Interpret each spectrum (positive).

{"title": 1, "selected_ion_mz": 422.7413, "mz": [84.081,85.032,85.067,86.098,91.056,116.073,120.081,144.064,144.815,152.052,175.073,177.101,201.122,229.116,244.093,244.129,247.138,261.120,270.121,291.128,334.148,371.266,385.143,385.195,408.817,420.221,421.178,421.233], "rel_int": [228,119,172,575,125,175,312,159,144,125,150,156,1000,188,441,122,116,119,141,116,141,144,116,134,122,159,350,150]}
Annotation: By mass alone: 86.098 C5H12N+, 84.081 C5H10N+. Possible markers: 86.098 (leucine or isoleucine immonium), 84.081 (lysine or pipecolate immonium). It comes off at 189 s.

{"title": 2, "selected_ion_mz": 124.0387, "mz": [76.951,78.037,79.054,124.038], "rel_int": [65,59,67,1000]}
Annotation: Tentative composition C6H6NO2+. It comes off at 192 s.

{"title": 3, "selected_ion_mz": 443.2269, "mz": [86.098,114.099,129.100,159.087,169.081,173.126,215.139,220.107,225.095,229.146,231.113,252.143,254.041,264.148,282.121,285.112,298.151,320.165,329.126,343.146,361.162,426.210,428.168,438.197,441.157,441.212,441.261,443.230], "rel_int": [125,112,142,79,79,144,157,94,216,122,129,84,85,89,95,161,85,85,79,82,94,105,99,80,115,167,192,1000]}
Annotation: Tentative composition C23H31N4O5+. Another ion of the same compound would help confirm this. Estimated probability 0.73. It comes off at 194 s.
Peak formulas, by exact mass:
443.230 = C23H31N4O5+ (precursor)
361.162 = C21H21N4O2+
329.126 = C21H17N2O2+
320.165 = C21H22NO2+
285.112 = C17H17O4+
282.121 = C16H16N3O2+
264.148 = C17H18N3+
231.113 = C13H15N2O2+
225.095 = C9H13N4O3+
220.107 = C11H14N3O2+
215.139 = C10H19N2O3+
169.081 = C4H13N2O5+
159.087 = C5H11N4O2+

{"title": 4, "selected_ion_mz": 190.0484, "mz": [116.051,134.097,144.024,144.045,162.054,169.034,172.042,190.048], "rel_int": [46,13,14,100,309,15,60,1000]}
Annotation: Likely formula C10H7NO3 ([M+H]+, ion C10H8NO3+). This scan alone may not settle the call. Estimated probability 0.92. It comes off at 195 s.
Structure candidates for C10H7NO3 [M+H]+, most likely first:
Kynurenic acid, O=C(O)c1cc(=O)c2ccccc2[nH]1 0.28
8-hydroxy-2-quinolinecarboxylic acid, O=C(O)c1ccc2cccc(O)c2n1 0.08
other 0.64
Peak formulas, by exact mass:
190.048 = C10H8NO3+ (precursor)
162.054 = C9H8NO2+
144.045 = C9H6NO+

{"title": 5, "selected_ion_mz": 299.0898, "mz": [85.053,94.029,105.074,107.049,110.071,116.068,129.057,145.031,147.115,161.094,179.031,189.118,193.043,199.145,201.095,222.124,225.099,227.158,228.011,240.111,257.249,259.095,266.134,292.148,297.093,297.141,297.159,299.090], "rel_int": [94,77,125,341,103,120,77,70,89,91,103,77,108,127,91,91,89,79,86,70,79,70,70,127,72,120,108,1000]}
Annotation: Tentative composition C17H15O5+. It comes off at 197 s.

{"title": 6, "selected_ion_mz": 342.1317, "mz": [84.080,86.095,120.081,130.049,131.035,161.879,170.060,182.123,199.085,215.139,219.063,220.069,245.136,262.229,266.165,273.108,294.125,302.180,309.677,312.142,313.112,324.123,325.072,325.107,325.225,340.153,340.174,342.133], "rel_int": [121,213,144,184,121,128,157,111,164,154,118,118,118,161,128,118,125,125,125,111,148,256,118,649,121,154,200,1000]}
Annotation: Ranked ion formulas (unconfirmed): C19H20NO5+ (score 0.76, explains 54%); C19H21ClN3O+ (score 0.10, explains 58%). Assuming C19H20NO5+: fragments: 325.107 C19H17O5+, 324.123 C19H18NO4+, 219.063 C12H11O4+, 170.060 C11H8NO+, 131.035 C5H7O4+. Mass differences fit NH3 to 325.107, H2O to 324.123. It comes off at 197 s.

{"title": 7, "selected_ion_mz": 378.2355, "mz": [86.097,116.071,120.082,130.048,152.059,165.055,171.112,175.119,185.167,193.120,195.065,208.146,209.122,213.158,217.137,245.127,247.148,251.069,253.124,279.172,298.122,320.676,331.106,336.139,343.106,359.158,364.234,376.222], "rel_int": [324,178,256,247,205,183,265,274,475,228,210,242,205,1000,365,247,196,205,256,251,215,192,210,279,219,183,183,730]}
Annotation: Ion formula C20H32N3O4+; adduct and structure open. This scan alone may not settle the call. It comes off at 197 s.

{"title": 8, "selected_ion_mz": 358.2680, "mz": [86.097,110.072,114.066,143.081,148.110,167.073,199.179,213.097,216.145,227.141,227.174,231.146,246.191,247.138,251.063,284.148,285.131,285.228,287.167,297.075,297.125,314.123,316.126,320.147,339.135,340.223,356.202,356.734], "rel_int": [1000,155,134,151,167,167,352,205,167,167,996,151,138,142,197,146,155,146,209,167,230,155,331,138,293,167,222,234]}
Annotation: Likely formula C18H35N3O4 ([M+H]+, ion C18H36N3O4+). This scan alone may not settle the call. Estimated probability 0.93. It comes off at 198 s.
Peak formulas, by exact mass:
227.174 = C12H23N2O2+
199.179 = C11H23N2O+
148.110 = C10H14N+
143.081 = C6H11N2O2+
114.066 = C4H8N3O+
86.097 = C5H12N+

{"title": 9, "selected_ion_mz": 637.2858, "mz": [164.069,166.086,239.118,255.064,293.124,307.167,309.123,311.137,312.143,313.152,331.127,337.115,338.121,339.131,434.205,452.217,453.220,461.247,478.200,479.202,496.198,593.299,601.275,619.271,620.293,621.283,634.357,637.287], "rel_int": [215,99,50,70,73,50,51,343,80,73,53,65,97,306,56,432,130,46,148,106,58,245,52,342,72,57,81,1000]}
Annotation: Likely formula C33H40N4O9 ([M+H]+, ion C33H41N4O9+). Estimated probability 0.88. It comes off at 198 s.
Structure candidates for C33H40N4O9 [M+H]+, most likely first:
CC1=C(CCC(=O)O)C(=Cc2[nH]c(CC3NC(=O)C(C(O)CO)=C3C)c(C)c2CCC(=O)O)N=C1C=C1NC(=O)C(C)=C1CCO (in silico) 0.06
Cc1c(C=O)[nH]c(Cc2[nH]c3c(c2C)C(=O)C(C(=O)O)C3c2[nH]c(CC3NC(=O)C(CO)C3C)c(C)c2CCC(=O)O)c1CCO (in silico) 0.04
other 0.90
Peak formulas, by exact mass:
637.287 = C33H41N4O9+ (precursor)
619.271 = C33H39N4O8+
593.299 = C32H41N4O7+
434.205 = C25H28N3O4+
338.121 = C16H20NO7+
331.127 = C17H19N2O5+
313.152 = C18H21N2O3+
311.137 = C18H19N2O3+
239.118 = C15H15N2O+
166.086 = C9H12NO2+
164.069 = C9H10NO2+

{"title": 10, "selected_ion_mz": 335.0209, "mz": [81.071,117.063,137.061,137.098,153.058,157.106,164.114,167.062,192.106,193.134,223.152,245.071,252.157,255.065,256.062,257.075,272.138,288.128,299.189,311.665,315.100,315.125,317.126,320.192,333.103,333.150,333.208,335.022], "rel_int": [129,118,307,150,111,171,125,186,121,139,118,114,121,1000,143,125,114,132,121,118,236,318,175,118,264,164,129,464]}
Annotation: Mass differences fit SO3 to 255.065. By mass alone: 81.071 C6H9+. It comes off at 199 s.

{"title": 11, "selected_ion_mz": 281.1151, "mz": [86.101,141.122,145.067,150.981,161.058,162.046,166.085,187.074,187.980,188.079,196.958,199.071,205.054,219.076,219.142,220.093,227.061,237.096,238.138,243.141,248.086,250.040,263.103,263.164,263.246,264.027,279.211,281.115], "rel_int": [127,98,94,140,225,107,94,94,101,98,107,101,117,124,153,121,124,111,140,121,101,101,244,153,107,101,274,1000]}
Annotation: Tentative composition C18H17O3+. This scan alone may not settle the call. Much of the strong signal is not assigned to this ion. It comes off at 203 s.

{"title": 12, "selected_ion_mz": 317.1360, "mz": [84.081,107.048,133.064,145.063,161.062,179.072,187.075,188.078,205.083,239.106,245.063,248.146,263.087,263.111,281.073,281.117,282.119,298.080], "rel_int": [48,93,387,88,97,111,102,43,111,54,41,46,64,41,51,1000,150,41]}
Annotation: Likely formula C18H20O5 ([M+H]+, ion C18H21O5+). This scan alone may not settle the call. Estimated probability 0.78. It comes off at 203 s.
Peak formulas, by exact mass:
281.117 = C18H17O3+
239.106 = C16H15O2+
205.083 = C12H13O3+
187.075 = C12H11O2+
145.063 = C10H9O+
133.064 = C9H9O+
107.048 = C7H7O+

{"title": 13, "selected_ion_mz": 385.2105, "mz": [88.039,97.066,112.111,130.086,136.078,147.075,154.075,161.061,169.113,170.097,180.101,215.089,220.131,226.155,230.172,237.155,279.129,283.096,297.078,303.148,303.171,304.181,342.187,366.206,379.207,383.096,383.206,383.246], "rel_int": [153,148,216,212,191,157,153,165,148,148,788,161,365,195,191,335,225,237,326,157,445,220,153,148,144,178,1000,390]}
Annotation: By mass alone: 147.075 C5H11N2O3+, 112.111 C7H14N+, 88.039 C3H6NO2+. It comes off at 205 s.

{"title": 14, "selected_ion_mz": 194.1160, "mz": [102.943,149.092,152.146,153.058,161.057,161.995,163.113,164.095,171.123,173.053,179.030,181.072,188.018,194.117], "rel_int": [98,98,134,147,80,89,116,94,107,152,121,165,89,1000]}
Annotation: Tentative composition C11H16NO2+. This scan alone may not settle the call. It comes off at 208 s.

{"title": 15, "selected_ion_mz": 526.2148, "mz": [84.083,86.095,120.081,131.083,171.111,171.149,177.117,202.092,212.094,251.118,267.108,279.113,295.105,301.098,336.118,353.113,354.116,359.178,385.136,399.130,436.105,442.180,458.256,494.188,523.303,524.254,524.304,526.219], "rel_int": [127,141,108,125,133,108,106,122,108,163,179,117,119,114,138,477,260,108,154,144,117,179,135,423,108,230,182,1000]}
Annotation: Mass differences fit CH4O to 494.188. By mass alone: 120.081 C8H10N+, 86.095 C5H12N+. Possible markers: 120.081 (phenylalanine immonium), 86.095 (leucine or isoleucine immonium). It comes off at 209 s.

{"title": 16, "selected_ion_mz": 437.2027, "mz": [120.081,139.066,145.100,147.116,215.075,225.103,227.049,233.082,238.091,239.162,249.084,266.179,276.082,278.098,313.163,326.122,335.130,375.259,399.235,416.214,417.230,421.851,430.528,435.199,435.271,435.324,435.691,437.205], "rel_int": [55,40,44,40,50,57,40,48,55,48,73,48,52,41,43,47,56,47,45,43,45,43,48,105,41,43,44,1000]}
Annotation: Likely formula C23H30N2O5 ([M+Na]+, ion C23H30N2NaO5+). Another ion of the same compound would help confirm this. Estimated probability 0.90. It comes off at 211 s.
Peak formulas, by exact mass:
437.205 = C23H30N2NaO5+ (precursor)
278.098 = C12H17NNaO5+
225.103 = C14H13N2O+
147.116 = C11H15+
145.100 = C11H13+
120.081 = C8H10N+

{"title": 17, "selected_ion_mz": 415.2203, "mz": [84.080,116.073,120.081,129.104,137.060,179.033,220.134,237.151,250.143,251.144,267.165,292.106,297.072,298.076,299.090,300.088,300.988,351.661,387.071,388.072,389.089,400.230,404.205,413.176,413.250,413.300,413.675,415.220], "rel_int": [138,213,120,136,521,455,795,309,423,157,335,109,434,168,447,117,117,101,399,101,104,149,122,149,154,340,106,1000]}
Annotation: Ion formula C23H31N2O5+; adduct and structure open. This scan alone may not settle the call. It comes off at 212 s.

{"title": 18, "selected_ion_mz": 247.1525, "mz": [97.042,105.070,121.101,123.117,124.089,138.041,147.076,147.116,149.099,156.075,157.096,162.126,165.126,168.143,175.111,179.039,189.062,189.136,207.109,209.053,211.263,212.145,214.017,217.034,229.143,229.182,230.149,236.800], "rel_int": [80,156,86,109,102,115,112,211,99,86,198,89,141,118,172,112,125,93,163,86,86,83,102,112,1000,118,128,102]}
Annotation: Tentative composition C12H23O5+. This scan alone may not settle the call. Estimated probability 0.79. It comes off at 213 s.
Peak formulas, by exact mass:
229.143 = C12H21O4+
175.111 = C12H15O+
165.126 = C11H17O+
147.116 = C11H15+
123.117 = C9H15+
121.101 = C9H13+
105.070 = C8H9+

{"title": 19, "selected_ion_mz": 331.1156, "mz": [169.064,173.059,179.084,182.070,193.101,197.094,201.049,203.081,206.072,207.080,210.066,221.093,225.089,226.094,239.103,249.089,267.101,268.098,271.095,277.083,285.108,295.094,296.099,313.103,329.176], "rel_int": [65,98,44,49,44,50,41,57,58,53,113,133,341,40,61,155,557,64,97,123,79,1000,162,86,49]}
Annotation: Likely formula C18H18O6 ([M+H]+, ion C18H19O6+). Estimated probability 0.88. It comes off at 214 s.
Structure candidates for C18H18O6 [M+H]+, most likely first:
O=C(O)CCc1ccc(O)c(-c2cc(CCC(=O)O)ccc2O)c1 0.26
O=C(O)CCc1ccc(Oc2cc(CCC(=O)O)ccc2O)cc1 0.08
other 0.66
Peak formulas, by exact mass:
313.103 = C18H17O5+
295.094 = C18H15O4+
285.108 = C17H17O4+
277.083 = C18H13O3+
271.095 = C16H15O4+
267.101 = C17H15O3+
249.089 = C17H13O2+
225.089 = C15H13O2+
221.093 = C16H13O+
207.080 = C15H11O+
197.094 = C14H13O+
193.101 = C15H13+
179.084 = C14H11+
173.059 = C11H9O2+
169.064 = C12H9O+

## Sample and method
Sample origin: Mus musculus
Mass spectrometer: maXis
Preparation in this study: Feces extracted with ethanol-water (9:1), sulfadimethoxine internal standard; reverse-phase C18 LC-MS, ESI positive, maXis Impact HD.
Sample: extract: ethanol-water (9:1); time: 2 months; strain: C57Bl/6; health: no IgA; antibiotics: none; treatment: normal chow diet; genotype: Iga knockout; material: feces; method: reverse phase C18, ESI positive, maXis Impact HD
Project: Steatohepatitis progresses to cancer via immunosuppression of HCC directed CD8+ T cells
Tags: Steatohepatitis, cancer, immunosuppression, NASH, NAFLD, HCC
